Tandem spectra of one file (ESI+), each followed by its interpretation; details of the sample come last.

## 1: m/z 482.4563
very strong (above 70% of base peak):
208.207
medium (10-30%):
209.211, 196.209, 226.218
Likely the lipid Cer 30:1;O2 (C30H59NO3, [M+H]+). Retention 8.5 min.
Fragment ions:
  208.207 C14H26N+
  226.218 C14H28NO+

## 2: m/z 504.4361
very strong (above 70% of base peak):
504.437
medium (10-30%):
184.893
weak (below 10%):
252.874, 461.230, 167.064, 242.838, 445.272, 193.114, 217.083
The ion is C30H59NNaO3+. Another ion of the same compound would help confirm this. Retention 8.5 min.

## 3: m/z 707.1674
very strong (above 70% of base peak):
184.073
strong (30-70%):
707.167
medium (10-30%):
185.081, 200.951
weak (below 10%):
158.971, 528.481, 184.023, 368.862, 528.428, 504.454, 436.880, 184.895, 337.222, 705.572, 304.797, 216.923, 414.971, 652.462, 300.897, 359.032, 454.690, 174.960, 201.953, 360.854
Likely siloxane background ion. This scan alone may not settle the call. Retention 8.6 min.

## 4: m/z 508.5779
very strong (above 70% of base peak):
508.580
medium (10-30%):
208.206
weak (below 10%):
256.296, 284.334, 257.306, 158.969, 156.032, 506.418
Tentative composition C35H74N+. This scan alone may not settle the call. Retention 8.6 min.

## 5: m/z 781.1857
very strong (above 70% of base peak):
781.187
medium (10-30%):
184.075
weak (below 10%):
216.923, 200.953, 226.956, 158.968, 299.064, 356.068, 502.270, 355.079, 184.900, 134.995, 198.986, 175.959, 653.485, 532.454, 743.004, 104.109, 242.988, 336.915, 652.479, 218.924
Likely siloxane background ion. This scan alone may not settle the call. Retention 8.9 min.

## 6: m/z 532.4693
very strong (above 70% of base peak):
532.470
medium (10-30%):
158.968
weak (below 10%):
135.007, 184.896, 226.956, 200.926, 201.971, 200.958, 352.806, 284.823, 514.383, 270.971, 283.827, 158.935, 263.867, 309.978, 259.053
Tentative composition C34H62NO3+. This scan alone may not settle the call. Retention 8.9 min.

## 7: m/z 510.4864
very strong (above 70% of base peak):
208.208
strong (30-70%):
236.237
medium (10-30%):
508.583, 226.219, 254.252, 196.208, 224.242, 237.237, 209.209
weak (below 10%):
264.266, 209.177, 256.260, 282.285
The ion is C32H64NO3+. This scan alone may not settle the call. Some main peaks are unassigned, so the spectrum may be mixed. Retention 9.0 min.

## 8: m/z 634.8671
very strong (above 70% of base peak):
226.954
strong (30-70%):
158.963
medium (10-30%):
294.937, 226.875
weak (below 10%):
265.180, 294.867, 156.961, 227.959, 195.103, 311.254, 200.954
Likely inorganic or metal-containing ion. Retention 9.0 min.

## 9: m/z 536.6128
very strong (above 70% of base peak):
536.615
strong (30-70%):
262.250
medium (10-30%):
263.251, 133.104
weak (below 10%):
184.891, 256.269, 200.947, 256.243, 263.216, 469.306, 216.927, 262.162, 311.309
Tentative composition C37H78N+. This scan alone may not settle the call. Retention 9.0 min.

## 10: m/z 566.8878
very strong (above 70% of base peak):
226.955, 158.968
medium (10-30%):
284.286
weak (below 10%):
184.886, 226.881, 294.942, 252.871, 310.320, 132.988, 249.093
Likely inorganic or metal-containing ion. Retention 9.1 min.

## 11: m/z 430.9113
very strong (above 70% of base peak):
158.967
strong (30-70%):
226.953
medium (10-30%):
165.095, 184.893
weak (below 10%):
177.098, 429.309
Probably not a sample metabolite as such: salt cluster ion, C6O6F9Na4+. Retention 9.3 min.

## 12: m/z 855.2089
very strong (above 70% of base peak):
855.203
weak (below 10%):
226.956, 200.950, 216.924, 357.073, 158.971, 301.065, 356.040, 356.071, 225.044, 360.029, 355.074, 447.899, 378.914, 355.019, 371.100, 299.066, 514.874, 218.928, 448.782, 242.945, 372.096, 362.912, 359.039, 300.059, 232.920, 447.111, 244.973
Tentative composition C42H40NaO18+. This scan alone may not settle the call. Retention 9.3 min.
Fragment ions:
  200.950 C2HO11+
  244.973 C2H6NaO12+
  299.066 C18H12NaO3+
  371.100 C16H19O10+
  855.203 C42H40NaO18+ precursor

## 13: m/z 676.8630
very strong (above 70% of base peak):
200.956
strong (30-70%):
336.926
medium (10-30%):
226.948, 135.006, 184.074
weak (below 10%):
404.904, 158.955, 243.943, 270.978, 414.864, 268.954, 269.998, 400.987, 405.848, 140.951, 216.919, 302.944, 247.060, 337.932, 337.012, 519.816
Likely inorganic or metal-containing ion. Retention 9.3 min.

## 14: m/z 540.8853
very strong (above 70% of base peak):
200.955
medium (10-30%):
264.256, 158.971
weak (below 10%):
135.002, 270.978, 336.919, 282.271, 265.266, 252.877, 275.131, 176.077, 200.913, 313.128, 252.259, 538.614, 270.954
Likely inorganic or metal-containing ion. This scan alone may not settle the call. Retention 9.3 min.

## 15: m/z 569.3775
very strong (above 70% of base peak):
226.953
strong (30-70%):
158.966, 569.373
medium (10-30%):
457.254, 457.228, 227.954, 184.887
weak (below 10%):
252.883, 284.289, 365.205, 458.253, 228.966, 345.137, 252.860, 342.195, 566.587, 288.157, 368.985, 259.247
The ion is C33H54NaO6+. Another ion of the same compound would help confirm this. Some main peaks are unassigned, so the spectrum may be mixed. Retention 9.4 min.

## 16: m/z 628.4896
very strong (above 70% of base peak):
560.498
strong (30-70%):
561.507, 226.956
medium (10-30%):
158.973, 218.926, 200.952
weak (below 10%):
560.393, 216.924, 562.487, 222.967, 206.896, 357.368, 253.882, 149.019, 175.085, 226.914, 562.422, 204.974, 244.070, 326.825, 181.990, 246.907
Tentative composition C37H67NNaO5+. Another ion of the same compound would help confirm this. Retention 9.4 min.
Fragment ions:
  562.487 C35H64NO4+

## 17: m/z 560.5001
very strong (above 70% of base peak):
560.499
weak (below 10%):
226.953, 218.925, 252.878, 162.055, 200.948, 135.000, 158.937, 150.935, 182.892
Likely inorganic or metal-containing ion. This scan alone may not settle the call. Retention 9.4 min.

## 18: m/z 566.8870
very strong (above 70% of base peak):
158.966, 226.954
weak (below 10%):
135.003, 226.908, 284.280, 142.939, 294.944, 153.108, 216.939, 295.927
Likely inorganic or metal-containing ion. Retention 9.4 min.

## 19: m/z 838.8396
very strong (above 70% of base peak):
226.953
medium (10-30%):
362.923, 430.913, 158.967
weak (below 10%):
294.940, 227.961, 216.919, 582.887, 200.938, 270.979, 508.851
Probably not a sample metabolite as such: salt cluster ion, C12H8O20F6Na11+. Retention 9.5 min.

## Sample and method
Source given for the study: animalia
Mass spectrometer: maXis
Preparation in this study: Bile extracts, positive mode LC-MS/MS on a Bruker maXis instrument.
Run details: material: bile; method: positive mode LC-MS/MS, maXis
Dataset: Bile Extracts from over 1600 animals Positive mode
